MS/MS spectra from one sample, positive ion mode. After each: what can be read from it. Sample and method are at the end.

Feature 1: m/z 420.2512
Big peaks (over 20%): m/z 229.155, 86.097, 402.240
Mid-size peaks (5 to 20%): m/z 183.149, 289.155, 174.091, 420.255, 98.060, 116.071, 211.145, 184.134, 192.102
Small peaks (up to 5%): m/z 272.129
Likely formula C22H33N3O5 ([M+H]+, ion C22H34N3O5+). tR 195 s.

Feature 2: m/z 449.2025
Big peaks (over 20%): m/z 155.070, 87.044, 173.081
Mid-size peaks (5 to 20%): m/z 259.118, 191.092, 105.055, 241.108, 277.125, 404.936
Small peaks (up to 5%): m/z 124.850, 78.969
[M+H]+ of C20H32O11; a weak lead is CC(O)CC(=O)OC(C)CC(=O)OC(C)CC(=O)OC(C)CC(=O)OC(C)CC(=O)O or something close to it. tR 214 s.
Structure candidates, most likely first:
39% CC(O)CC(=O)OC(C)CC(=O)OC(C)CC(=O)OC(C)CC(=O)OC(C)CC(=O)O as [M+H]+
6% CC(O)CC(=O)OC(C)CC(=O)OCC(OC(=O)CC(C)OC(=O)CC(C)O)C(O)CO as [M+H-H2O]+
5% CC(O)CC(=O)OC(C)CC(=O)OCC(O)C(O)COC(=O)CC(C)OC(=O)CC(C)O as [M+H-H2O]+
5% CC(O)CC(=O)OC(C)CC(=O)OC(CO)C(CO)OC(=O)CC(C)OC(=O)CC(C)O as [M+H-H2O]+
4% CC(O)CC(=O)OCC(OC(=O)CC(C)O)C(COC(=O)CC(C)O)OC(=O)CC(C)O as [M+H-H2O]+
41% other

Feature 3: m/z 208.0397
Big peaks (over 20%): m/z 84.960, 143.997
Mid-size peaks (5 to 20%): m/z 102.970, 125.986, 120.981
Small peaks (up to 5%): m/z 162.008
Probably not a sample metabolite as such: calcium adduct ion, CaC7H10N3O2+. tR 201 s.

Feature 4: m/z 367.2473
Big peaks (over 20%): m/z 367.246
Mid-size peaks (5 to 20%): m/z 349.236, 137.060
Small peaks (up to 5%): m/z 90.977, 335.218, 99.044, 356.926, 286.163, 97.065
[M+Na]+ of C19H36O5; a weak lead is bempedoic acid, CC(C)(CCCCCC(O)CCCCCC(C)(C)C(=O)O)C(=O)O or something close to it. tR 199 s.
Structure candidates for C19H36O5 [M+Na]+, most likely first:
69% bempedoic acid, CC(C)(CCCCCC(O)CCCCCC(C)(C)C(=O)O)C(=O)O
31% other

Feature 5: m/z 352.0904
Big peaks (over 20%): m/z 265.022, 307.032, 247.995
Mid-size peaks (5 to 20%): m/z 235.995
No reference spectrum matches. Tentative formulas, best first: C11H19N3O8P+ (score 0.43, explains 100%). Mass differences fit C2H7N to 307.032. tR 177 s.

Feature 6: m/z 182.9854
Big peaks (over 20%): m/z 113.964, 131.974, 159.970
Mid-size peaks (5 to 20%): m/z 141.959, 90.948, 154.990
Reads as inorganic or metal-containing ion. tR 230 s.

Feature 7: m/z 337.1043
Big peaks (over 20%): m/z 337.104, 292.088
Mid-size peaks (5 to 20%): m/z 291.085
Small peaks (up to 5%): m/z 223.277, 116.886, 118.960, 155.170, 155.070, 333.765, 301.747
Ion formula probably C18H18NaO5+. This ion alone may not settle the call. tR 223 s.

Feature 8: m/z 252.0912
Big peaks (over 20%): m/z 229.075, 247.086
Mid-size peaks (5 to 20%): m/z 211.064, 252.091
Reads as metal adduct ion. tR 176 s.

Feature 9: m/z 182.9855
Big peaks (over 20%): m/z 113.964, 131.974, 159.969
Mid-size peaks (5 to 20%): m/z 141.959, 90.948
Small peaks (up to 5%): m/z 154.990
Reads as inorganic or metal-containing ion. tR 180 s.

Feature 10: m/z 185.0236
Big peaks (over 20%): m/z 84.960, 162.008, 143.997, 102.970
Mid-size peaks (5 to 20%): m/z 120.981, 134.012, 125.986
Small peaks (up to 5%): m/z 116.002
Probably not a sample metabolite as such: calcium adduct ion, CaC5H9N2O3+. tR 191 s.

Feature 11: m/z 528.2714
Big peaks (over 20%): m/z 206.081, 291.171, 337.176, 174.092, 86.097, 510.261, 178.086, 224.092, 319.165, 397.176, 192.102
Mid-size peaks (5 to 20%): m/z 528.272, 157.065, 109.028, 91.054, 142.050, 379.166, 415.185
Likely formula C28H37N3O7 ([M+H]+, ion C28H38N3O7+). tR 210 s.

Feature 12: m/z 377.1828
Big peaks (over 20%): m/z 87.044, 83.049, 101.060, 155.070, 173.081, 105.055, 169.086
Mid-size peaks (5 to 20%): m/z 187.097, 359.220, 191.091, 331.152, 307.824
Likely formula C17H28O9 ([M+H]+, ion C17H29O9+). This scan alone may not settle the call. tR 208 s.

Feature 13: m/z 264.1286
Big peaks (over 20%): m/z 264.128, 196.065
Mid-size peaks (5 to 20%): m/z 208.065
[M+H]+ of C12H17N5S; a weak lead is CSc1nc(NCC=C(C)C)c2ncn(C)c2n1 or something close to it. Class: Imidazopyrimidines. tR 189 s.
Structure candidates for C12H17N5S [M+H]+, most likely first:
50% CSc1nc(NCC=C(C)C)c2ncn(C)c2n1
9% CSc1nc(NCC=C(C)C)c2c(ncn2C)n1
3% CSc1nc(NCC=C(C)C)c2n[nH]c(C)c2n1
38% other

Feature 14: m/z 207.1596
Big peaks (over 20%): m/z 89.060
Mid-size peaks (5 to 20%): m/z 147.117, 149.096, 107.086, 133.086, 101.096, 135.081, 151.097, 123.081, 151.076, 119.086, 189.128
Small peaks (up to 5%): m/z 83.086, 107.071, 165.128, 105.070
[M+H]+ of C10H22O4; probably Triethylene glycol monobutyl ether, CCCCOCCOCCOCCO or a near isomer. Class: Organooxygen compounds. tR 174 s.
Structure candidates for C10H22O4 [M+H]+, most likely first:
46% Triethylene glycol monobutyl ether, CCCCOCCOCCOCCO
54% other

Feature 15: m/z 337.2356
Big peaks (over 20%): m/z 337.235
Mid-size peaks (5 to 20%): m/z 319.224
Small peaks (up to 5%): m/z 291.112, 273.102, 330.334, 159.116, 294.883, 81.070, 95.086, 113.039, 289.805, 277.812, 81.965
Likely formula C18H34O4 ([M+Na]+, ion C18H34NaO4+). tR 210 s.

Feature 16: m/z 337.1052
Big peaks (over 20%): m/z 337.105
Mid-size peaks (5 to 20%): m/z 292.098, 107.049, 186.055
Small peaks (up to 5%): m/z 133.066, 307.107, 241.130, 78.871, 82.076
Ion formula probably C16H13N6O3+. This scan alone may not settle the call. tR 199 s.

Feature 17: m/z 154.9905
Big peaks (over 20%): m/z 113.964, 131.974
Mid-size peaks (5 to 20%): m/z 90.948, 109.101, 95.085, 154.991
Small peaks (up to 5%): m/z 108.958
Probably not a sample metabolite as such: iron adduct ion, FeC4H7N2O+. tR 204 s.

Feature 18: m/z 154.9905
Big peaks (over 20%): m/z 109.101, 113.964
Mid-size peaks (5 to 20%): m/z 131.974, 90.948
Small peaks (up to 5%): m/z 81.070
Probably not a sample metabolite as such: iron adduct ion, FeC4H7N2O+. This scan alone may not settle the call. tR 176 s.

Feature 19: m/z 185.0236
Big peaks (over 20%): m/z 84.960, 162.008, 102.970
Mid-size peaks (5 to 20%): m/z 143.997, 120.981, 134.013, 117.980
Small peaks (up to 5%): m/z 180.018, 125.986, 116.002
Probably not a sample metabolite as such: calcium adduct ion, CaC5H9N2O3+. tR 227 s.

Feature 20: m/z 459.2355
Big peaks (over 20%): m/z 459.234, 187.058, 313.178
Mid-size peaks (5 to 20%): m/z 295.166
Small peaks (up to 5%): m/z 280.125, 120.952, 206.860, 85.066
Likely formula C24H36O7 ([M+Na]+, ion C24H36NaO7+). tR 217 s.

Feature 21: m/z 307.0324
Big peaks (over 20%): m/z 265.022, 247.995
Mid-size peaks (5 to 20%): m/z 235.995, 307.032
Ion formula probably C12H11N4O2S2+. tR 177 s.

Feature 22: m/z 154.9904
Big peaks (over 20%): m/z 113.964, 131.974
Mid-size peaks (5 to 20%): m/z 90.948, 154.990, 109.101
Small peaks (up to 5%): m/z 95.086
Probably not a sample metabolite as such: iron adduct ion, FeC4H7N2O+. tR 228 s.

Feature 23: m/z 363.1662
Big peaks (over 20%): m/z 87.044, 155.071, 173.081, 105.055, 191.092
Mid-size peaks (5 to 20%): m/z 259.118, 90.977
[M+H]+ of C16H26O9; a weak lead is CC(O)CC(=O)OC(C)CC(=O)OC(C)CC(=O)OC(C)CC(=O)O or something close to it. Class: Carboxylic acids and derivatives. tR 193 s.
Structure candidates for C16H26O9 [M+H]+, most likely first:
38% CC(O)CC(=O)OC(C)CC(=O)OC(C)CC(=O)OC(C)CC(=O)O
62% other

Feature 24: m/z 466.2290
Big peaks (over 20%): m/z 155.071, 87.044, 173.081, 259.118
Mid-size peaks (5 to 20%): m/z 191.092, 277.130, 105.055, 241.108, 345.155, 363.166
[M+NH4]+ of C20H32O11; a weak lead is CC(O)CC(=O)OC(C)CC(=O)OC(C)CC(=O)OC(C)CC(=O)OC(C)CC(=O)O or something close to it. Class: Carboxylic acids and derivatives. tR 214 s.
Structure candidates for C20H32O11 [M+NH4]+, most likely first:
46% CC(O)CC(=O)OC(C)CC(=O)OC(C)CC(=O)OC(C)CC(=O)OC(C)CC(=O)O
54% other

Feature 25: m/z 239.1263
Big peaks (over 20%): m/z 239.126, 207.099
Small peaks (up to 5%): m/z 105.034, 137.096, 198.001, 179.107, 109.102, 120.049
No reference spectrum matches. No confident formula. Mass differences fit CH4O to 207.099. Small ions: 109.102 C8H13+. tR 176 s.

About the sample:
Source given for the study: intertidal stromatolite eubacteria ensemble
Instrument: Q Exactive
Preparation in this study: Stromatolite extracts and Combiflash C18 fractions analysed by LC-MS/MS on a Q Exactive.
This injection: setting: intertidal pool; flag: 3; material: stromatolite
Study: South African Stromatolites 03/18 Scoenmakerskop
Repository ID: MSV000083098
